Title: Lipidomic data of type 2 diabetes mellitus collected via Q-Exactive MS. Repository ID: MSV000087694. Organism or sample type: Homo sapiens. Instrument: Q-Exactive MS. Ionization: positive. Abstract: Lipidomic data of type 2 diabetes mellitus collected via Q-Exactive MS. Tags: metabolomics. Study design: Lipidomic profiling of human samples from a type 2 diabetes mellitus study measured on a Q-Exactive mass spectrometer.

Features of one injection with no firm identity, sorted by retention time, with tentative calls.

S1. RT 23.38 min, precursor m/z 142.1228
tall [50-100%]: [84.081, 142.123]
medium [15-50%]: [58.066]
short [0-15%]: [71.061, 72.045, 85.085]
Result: Ion C8H16NO+, likely [M+H]+ of C8H15NO; structure open. Estimated probability 0.72.
Assigned peaks: m/z 142.123 C8H16NO+ (precursor); m/z 84.081 C5H10N+; m/z 58.066 C3H8N+

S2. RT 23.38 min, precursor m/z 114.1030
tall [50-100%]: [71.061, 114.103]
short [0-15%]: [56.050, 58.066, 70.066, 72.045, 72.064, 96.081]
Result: Ion C5H12N3+, likely [M+H]+ of C5H11N3; structure open. Estimated probability 0.72.
Assigned peaks: m/z 114.103 C5H12N3+ (precursor); m/z 71.061 C3H7N2+; m/z 58.066 C3H8N+

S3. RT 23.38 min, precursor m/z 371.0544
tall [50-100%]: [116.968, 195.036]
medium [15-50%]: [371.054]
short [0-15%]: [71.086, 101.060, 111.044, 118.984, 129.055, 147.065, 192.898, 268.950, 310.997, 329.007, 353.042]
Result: Reads as metal adduct ion. Estimated probability 0.78.

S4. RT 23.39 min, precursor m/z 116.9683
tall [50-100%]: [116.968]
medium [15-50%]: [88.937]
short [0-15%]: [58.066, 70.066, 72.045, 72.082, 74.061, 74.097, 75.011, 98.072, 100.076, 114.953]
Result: Reads as inorganic or metal-containing ion. Estimated probability 0.80.

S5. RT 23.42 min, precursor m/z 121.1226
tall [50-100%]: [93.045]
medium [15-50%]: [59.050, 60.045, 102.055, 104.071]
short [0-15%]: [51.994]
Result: No confident formula. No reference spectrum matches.

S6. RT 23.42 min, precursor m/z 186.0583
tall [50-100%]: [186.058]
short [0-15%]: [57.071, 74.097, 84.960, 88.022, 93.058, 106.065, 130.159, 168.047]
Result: Tentative composition C8H12NO2S+. Estimated probability 0.62.
Assigned peaks: m/z 186.058 C8H12NO2S+ (precursor); m/z 168.047 C8H10NOS+; m/z 106.065 C7H8N+; m/z 93.058 C6H7N+•; m/z 88.022 C3H6NS+; m/z 57.071 C4H9+

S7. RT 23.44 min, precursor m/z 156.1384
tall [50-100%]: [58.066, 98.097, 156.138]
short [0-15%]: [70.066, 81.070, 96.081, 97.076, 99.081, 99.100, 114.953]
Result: Tentatively Triacetonamine, CC1(C)CC(=O)CC(C)(C)N1 (C9H17NO, [M+H]+). Estimated probability 0.66.
Chance of each structure for C9H17NO [M+H]+: Triacetonamine, CC1(C)CC(=O)CC(C)(C)N1: 66%; not listed: 34%
Assigned peaks: m/z 156.138 C9H18NO+ (precursor); m/z 98.097 C6H12N+; m/z 96.081 C6H10N+; m/z 70.066 C4H8N+; m/z 58.066 C3H8N+

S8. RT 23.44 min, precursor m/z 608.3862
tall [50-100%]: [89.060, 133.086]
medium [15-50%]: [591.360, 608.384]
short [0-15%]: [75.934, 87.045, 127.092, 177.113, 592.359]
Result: Tentatively HO-PEG13-OH, OCCOCCOCCOCCOCCOCCOCCOCCOCCOCCOCCOCCOCCO (C26H54O14, [M+NH4]+). Class: Organooxygen compounds. Estimated probability 0.70.
Chance of each structure for C26H54O14 [M+NH4]+: HO-PEG13-OH, OCCOCCOCCOCCOCCOCCOCCOCCOCCOCCOCCOCCOCCO: 70%; not listed: 30%
Assigned peaks: m/z 608.384 C26H58NO14+ (precursor); m/z 591.360 C26H55O14+; m/z 177.113 C8H17O4+; m/z 133.086 C6H13O3+; m/z 89.060 C4H9O2+; m/z 87.045 C4H7O2+
